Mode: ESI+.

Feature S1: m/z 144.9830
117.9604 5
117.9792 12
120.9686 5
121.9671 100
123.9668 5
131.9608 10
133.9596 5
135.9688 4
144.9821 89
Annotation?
Tentative composition C2H7ClO3P+. This scan alone may not settle the call. Some main peaks are unassigned, so the spectrum may be mixed. Elutes at 11.8 min.

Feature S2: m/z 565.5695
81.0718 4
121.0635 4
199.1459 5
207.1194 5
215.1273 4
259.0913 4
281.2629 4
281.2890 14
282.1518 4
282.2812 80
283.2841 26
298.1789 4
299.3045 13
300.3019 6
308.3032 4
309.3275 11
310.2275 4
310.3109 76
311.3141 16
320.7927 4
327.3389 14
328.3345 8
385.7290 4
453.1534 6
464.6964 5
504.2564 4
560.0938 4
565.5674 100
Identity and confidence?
Tentative composition C36H73N2O2+. Elutes at 11.3 min.
Candidates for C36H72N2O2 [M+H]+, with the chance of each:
N-[2-(hexadecanoylamino)ethyl]octadecanamide, CCCCCCCCCCCCCCCCCC(=O)NCCNC(=O)CCCCCCCCCCCCCCC (0.18)
N-[4-(hexadecanoylamino)butyl]hexadecanamide, CCCCCCCCCCCCCCCC(=O)NCCCCNC(=O)CCCCCCCCCCCCCCC (0.07)
not listed (0.75)
Peak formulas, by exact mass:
565.5674 C36H73N2O2+ precursor
327.3389 C20H43N2O+
310.3109 C20H40NO+
309.3275 C20H41N2+
299.3045 C18H39N2O+
282.2812 C18H36NO+
199.1459 C10H19N2O2+
81.0718 C6H9+

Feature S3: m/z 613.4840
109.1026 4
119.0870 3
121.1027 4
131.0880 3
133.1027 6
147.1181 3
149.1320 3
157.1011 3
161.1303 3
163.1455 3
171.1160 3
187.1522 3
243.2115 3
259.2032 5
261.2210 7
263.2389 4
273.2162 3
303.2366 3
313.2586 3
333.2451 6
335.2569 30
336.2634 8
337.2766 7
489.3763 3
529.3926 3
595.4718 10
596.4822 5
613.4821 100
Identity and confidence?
Ion C39H65O5+, likely [M+H]+ of C39H64O5; structure open. Likely class: Glycerolipids. Elutes at 11.2 min.
Peak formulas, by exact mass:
613.4821 C39H65O5+ precursor
595.4718 C39H63O4+ (loss of H2O)
529.3926 C33H53O5+ (loss of C6H12)
337.2766 C21H37O3+
335.2569 C21H35O3+
333.2451 C21H33O3+
263.2389 C18H31O+
261.2210 C18H29O+
243.2115 C18H27+
171.1160 C13H15+
157.1011 C12H13+
149.1320 C11H17+
147.1181 C11H15+
133.1027 C10H13+
121.1027 C9H13+
119.0870 C9H11+
109.1026 C8H13+

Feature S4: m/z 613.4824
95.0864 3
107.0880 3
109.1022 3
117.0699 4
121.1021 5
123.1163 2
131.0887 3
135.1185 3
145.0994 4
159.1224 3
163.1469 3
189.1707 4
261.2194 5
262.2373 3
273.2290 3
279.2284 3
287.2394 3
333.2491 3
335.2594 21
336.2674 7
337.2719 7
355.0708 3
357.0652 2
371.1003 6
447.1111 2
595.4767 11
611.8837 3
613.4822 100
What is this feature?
Ion C39H65O5+, likely [M+H]+ of C39H64O5; structure open. Likely class: Glycerolipids. Elutes at 11.2 min.
Peak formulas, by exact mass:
613.4822 C39H65O5+ precursor
595.4767 C39H63O4+ (loss of H2O)
337.2719 C21H37O3+
335.2594 C21H35O3+
287.2394 C20H31O+
135.1185 C10H15+
123.1163 C9H15+
121.1021 C9H13+
117.0699 C9H9+
109.1022 C8H13+
95.0864 C7H11+

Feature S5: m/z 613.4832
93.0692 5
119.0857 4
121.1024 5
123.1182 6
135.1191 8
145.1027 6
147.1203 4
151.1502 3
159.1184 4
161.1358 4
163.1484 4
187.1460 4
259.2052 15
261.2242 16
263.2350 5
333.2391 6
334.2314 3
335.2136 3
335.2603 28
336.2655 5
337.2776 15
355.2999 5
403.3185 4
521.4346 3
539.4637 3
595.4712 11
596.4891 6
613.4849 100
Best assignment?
Tentative composition C39H65O5+. Elutes at 11.2 min.
Peak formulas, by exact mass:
613.4849 C39H65O5+ precursor
595.4712 C39H63O4+ (loss of H2O)
521.4346 C36H57O2+ (loss of C3H8O3)
403.3185 C26H43O3+
355.2999 C25H39O+
337.2776 C21H37O3+
335.2603 C21H35O3+
261.2242 C18H29O+
259.2052 C18H27O+
163.1484 C12H19+
159.1184 C12H15+
151.1502 C11H19+
145.1027 C11H13+
123.1182 C9H15+
121.1024 C9H13+
119.0857 C9H11+
93.0692 C7H9+

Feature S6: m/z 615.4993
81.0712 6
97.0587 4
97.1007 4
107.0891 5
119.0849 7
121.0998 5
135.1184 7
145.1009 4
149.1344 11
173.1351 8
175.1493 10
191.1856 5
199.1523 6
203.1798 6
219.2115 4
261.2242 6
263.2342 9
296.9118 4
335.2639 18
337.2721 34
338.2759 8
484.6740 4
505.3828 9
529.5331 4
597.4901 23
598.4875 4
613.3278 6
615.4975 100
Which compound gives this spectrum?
Ion C39H67O5+, likely [M+H]+ of C39H66O5; structure open. Elutes at 11.7 min.

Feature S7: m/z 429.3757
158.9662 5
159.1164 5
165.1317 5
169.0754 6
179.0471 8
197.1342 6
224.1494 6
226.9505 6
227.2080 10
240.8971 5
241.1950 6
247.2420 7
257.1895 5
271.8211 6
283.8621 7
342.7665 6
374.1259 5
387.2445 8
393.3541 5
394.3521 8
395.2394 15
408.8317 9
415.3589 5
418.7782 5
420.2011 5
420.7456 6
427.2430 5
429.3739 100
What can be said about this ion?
Tentative composition C29H49O2+. This scan alone may not settle the call. Elutes at 11.6 min.

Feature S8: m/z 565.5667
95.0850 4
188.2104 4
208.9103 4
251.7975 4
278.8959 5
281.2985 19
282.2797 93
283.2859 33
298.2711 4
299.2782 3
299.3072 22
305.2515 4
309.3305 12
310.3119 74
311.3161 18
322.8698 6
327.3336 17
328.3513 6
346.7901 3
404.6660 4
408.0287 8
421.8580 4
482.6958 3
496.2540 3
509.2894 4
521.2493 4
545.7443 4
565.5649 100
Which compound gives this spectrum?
[M+H]+ of C36H72N2O2; probably N-[2-(hexadecanoylamino)ethyl]octadecanamide, CCCCCCCCCCCCCCCCCC(=O)NCCNC(=O)CCCCCCCCCCCCCCC or a near isomer. Likely class: Fatty Acyls. This scan alone may not settle the call. Elutes at 11.3 min.
Candidates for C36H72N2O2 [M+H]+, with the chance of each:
N-[2-(hexadecanoylamino)ethyl]octadecanamide, CCCCCCCCCCCCCCCCCC(=O)NCCNC(=O)CCCCCCCCCCCCCCC (0.73)
not listed (0.27)
Peak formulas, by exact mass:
310.3119 C20H40NO+
309.3305 C20H41N2+
305.2515 C20H33O2+
299.3072 C18H39N2O+
282.2797 C18H36NO+
281.2985 C18H37N2+

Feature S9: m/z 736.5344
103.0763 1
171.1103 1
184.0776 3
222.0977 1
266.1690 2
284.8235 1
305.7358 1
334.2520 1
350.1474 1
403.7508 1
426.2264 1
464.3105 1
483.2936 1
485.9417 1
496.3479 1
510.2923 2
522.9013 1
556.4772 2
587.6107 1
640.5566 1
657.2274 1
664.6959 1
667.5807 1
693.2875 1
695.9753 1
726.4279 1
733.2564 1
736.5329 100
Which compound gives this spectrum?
Tentative composition C40H75NNaO9+. This scan alone may not settle the call. Elutes at 11.7 min.

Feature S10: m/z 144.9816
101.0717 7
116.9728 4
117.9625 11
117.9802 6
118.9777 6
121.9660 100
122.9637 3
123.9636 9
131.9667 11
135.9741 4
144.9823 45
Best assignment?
Reads as inorganic or metal-containing ion. Elutes at 11.8 min.

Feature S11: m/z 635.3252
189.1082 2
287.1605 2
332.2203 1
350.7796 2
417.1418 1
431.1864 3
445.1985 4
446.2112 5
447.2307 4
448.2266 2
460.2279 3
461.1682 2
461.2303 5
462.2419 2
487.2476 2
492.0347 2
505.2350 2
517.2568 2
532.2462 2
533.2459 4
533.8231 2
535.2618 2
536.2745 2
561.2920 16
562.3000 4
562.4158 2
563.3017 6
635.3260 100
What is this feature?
Tentative composition C35H48NaO9+. This scan alone may not settle the call. Elutes at 11.6 min.
Peak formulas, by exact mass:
635.3260 C35H48NaO9+ precursor
561.2920 C34H41O7+ (loss of CH7NaO2)
487.2476 C29H36NaO5+
447.2307 C32H31O2+
445.1985 C26H30NaO5+
431.1864 C25H28NaO5+
287.1605 C16H24NaO3+

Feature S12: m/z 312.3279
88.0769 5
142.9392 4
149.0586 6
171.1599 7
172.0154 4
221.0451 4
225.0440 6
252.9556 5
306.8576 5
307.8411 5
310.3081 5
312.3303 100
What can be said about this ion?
Tentative composition C20H42NO+. This scan alone may not settle the call. Elutes at 11.3 min.

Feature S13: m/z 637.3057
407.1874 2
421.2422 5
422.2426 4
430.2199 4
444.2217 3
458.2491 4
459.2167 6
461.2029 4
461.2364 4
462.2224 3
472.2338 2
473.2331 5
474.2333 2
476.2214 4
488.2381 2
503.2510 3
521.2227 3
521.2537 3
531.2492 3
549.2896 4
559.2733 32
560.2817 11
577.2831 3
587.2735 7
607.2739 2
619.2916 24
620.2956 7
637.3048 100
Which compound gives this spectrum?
Tentative composition C37H41N4O6+. Likely class: Tetrapyrroles and derivatives. Elutes at 10.9 min.
Peak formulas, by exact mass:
637.3048 C37H41N4O6+ precursor
619.2916 C37H39N4O5+ (loss of H2O)
587.2735 C36H35N4O4+ (loss of CH6O2)
577.2831 C35H37N4O4+ (loss of C2H4O2)
559.2733 C35H35N4O3+ (loss of C2H6O3)
549.2896 C34H37N4O3+ (loss of C3H4O3)
531.2492 C31H35N2O6+
503.2510 C32H31N4O2+
488.2381 C32H30N3O2+
430.2199 C31H28NO+

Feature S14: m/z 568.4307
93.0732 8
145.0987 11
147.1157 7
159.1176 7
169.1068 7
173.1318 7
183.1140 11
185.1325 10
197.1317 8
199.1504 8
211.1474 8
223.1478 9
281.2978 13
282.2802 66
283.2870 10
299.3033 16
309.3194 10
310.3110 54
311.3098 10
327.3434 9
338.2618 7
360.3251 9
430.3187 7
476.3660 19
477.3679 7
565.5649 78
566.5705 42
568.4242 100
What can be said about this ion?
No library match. No formula scored well. Small ions: 159.1176 C12H15+. Elutes at 11.4 min.

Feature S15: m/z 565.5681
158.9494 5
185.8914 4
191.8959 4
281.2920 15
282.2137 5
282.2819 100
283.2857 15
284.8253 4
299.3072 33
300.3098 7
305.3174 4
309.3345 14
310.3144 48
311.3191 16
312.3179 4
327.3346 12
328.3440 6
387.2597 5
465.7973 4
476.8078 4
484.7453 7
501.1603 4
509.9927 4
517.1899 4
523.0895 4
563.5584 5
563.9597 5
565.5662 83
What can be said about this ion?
Tentatively N-[2-(hexadecanoylamino)ethyl]octadecanamide, CCCCCCCCCCCCCCCCCC(=O)NCCNC(=O)CCCCCCCCCCCCCCC or a related isomer (C36H72N2O2, [M+H]+). Likely class: Fatty Acyls. Elutes at 11.2 min.
Candidates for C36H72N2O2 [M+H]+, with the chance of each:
N-[2-(hexadecanoylamino)ethyl]octadecanamide, CCCCCCCCCCCCCCCCCC(=O)NCCNC(=O)CCCCCCCCCCCCCCC (0.43)
not listed (0.57)
Peak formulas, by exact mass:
565.5662 C36H73N2O2+ precursor
310.3144 C20H40NO+
299.3072 C18H39N2O+
282.2819 C18H36NO+

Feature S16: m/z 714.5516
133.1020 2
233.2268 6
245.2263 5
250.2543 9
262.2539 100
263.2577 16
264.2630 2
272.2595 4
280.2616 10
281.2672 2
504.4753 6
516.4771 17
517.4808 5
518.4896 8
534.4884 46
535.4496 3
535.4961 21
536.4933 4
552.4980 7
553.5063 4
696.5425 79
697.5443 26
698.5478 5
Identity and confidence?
Tentatively the lipid HexCer 34:2;O3 (C40H75NO9, [M+H]+). Elutes at 11.7 min.
Peak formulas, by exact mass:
696.5425 C40H74NO8+ (loss of H2O)
552.4980 C34H66NO4+
534.4884 C34H64NO3+
516.4771 C34H62NO2+
504.4753 C33H62NO2+
272.2595 C16H34NO2+
262.2539 C18H32N+
250.2543 C17H32N+
245.2263 C18H29+
233.2268 C17H29+

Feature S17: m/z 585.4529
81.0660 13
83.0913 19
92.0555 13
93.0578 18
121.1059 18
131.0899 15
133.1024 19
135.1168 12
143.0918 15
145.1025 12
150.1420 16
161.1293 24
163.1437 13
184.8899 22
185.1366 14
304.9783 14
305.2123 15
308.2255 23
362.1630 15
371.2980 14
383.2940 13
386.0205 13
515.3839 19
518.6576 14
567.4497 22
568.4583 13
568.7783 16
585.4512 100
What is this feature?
Tentative composition C37H61O5+. This scan alone may not settle the call. Some main peaks are unassigned, so the spectrum may be mixed. Elutes at 11.5 min.

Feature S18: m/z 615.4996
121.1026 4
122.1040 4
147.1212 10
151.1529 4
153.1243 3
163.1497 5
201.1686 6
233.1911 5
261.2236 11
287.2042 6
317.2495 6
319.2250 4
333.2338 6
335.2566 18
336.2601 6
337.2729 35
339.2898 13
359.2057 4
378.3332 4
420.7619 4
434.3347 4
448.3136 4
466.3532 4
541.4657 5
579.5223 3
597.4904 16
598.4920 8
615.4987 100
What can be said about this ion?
Ion C39H67O5+, likely [M+H]+ of C39H66O5; structure open. Likely class: Glycerolipids. Elutes at 11.7 min.
Peak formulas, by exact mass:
615.4987 C39H67O5+ precursor
597.4904 C39H65O4+ (loss of H2O)
541.4657 C36H61O3+ (loss of C3H6O2)
339.2898 C21H39O3+
337.2729 C21H37O3+
335.2566 C21H35O3+
319.2250 C20H31O3+
317.2495 C21H33O2+
287.2042 C19H27O2+
261.2236 C18H29O+
233.1911 C16H25O+
163.1497 C12H19+
121.1026 C9H13+

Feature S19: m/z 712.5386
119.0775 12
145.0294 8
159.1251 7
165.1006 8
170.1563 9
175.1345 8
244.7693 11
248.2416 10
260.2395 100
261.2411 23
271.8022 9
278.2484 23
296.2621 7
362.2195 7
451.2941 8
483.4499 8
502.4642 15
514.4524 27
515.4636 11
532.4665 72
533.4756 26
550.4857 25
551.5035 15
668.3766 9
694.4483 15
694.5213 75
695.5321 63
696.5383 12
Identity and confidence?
Likely the lipid HexCer 34:3;O3 (C40H73NO9, [M+H]+). Elutes at 11.1 min.
Peak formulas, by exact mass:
694.5213 C40H72NO8+ (loss of H2O)
551.5035 C35H67O4+
550.4857 C34H64NO4+
515.4636 C38H59+
514.4524 C30H60NO5+
502.4642 C33H60NO2+
451.2941 C22H43O9+
362.2195 C17H32NO7+
296.2621 C18H34NO2+
278.2484 C18H32NO+
260.2395 C18H30N+
175.1345 C9H19O3+
170.1563 C10H20NO+
145.0294 C9H5O2+

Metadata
Source: Citrus sinensis
Acquired on: maXis 4G
Study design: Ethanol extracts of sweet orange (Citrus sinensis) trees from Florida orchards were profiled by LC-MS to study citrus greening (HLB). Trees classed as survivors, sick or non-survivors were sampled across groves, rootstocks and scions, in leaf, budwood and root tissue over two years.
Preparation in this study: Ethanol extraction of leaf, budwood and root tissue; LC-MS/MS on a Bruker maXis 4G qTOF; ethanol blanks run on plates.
Run details: strain: Hamlin scion; extract: ethanol; material: Budwood; genotype: rootstock Swingle; health: Survivor; disease rating: 1; setting: orchard grove
Study: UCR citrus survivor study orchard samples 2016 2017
